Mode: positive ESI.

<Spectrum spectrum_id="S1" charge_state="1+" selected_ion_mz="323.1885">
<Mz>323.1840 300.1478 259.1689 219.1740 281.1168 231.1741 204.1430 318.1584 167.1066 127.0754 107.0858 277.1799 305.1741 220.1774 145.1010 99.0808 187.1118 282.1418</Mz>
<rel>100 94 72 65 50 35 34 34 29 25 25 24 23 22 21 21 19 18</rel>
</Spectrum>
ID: Small ions: 145.1010 C11H13+, 107.0858 C8H11+, 99.0808 C6H11O+. No confident formula. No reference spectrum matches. RT = 3.8 min

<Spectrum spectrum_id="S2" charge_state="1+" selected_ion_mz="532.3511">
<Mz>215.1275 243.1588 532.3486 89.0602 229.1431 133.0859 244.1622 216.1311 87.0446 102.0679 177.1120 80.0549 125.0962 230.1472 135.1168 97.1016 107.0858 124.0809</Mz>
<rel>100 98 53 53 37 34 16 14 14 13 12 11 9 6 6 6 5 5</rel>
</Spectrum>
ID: C27H50NO9+; most likely C27H46O9 as [M+NH4]+. No structure assigned. (p = 0.82). RT = 3.8 min.
Assigned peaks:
- 87.0446: C4H7O2+
- 89.0602: C4H9O2+
- 97.1016: C7H13+
- 107.0858: C8H11+
- 125.0962: C8H13O+
- 135.1168: C10H15+
- 177.1120: C8H17O4+
- 215.1275: C11H19O4+
- 229.1431: C12H21O4+
- 243.1588: C13H23O4+
- 532.3486: precursor

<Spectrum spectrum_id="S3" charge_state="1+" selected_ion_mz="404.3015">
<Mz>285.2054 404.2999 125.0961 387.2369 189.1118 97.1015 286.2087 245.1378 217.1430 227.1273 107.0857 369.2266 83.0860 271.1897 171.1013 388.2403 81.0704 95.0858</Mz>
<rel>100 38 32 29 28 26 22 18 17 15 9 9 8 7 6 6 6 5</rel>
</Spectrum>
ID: Small ions: 107.0857 C8H11+, 97.1015 C7H13+, 83.0860 C6H11+, 81.0704 C6H9+. Candidate ion formulas, none certain: C21H42NO6+, score 0.30. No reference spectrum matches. RT = 3.8 min

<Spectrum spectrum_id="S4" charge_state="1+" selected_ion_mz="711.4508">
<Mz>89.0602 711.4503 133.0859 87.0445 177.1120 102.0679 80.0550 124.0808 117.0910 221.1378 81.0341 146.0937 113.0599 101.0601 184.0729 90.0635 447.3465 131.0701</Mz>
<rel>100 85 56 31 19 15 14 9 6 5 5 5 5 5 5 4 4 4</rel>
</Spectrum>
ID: Small ions: 89.0602 C4H9O2+, 87.0445 C4H7O2+. Often a marker: 89.0602 (polyethylene glycol unit); isomers are possible. No confident formula. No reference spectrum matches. RT = 3.9 min

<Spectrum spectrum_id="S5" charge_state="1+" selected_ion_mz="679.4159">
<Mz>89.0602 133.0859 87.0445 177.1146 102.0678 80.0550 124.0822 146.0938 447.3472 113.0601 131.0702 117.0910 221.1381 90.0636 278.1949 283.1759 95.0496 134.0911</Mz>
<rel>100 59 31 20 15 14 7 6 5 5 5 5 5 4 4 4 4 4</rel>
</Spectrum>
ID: Small ions: 113.0601 C6H9O2+, 89.0602 C4H9O2+, 87.0445 C4H7O2+. Often a marker: 89.0602 (polyethylene glycol unit); isomers are possible. No confident formula. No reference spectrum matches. RT = 3.9 min

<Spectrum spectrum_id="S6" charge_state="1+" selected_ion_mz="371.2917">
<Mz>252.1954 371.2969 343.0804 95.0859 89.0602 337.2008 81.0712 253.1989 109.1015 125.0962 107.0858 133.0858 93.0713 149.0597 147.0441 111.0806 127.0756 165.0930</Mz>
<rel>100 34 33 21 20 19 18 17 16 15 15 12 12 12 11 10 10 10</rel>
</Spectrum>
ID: Small ions: 127.0756 C7H11O2+, 109.1015 C8H13+, 107.0858 C8H11+, 95.0859 C7H11+, 89.0602 C4H9O2+. Often a marker: 89.0602 (polyethylene glycol unit); isomers are possible. No confident formula. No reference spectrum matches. RT = 3.9 min

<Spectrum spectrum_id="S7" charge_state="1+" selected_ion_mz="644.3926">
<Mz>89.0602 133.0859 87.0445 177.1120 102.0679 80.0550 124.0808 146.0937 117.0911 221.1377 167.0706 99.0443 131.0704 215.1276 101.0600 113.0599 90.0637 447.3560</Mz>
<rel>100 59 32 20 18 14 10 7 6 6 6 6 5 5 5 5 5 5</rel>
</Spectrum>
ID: Small ions: 113.0599 C6H9O2+, 101.0600 C5H9O2+, 99.0443 C5H7O2+, 89.0602 C4H9O2+, 87.0445 C4H7O2+. Often a marker: 89.0602 (polyethylene glycol unit); isomers are possible. No confident formula. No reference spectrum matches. RT = 3.9 min

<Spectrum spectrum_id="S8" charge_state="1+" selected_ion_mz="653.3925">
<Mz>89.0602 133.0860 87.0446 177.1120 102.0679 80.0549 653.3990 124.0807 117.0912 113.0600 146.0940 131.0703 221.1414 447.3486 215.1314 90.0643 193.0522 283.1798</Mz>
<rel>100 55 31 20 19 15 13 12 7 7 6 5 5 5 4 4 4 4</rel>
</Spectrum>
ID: Ion formula probably C28H61O16+. This ion alone may not settle the call. (p = 0.52). RT = 3.9 min.
Assigned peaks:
- 87.0446: C4H7O2+
- 89.0602: C4H9O2+
- 113.0600: C6H9O2+
- 117.0912: C6H13O2+
- 131.0703: C6H11O3+
- 177.1120: C8H17O4+
- 653.3990: precursor

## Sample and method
Listed for the study as a whole: Homo sapiens, environmental samples
Mass spectrometer: Orbitrap (Q-Exactive)
Study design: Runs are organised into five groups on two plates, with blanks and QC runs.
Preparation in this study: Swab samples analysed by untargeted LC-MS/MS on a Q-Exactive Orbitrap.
Material: swab
Accession: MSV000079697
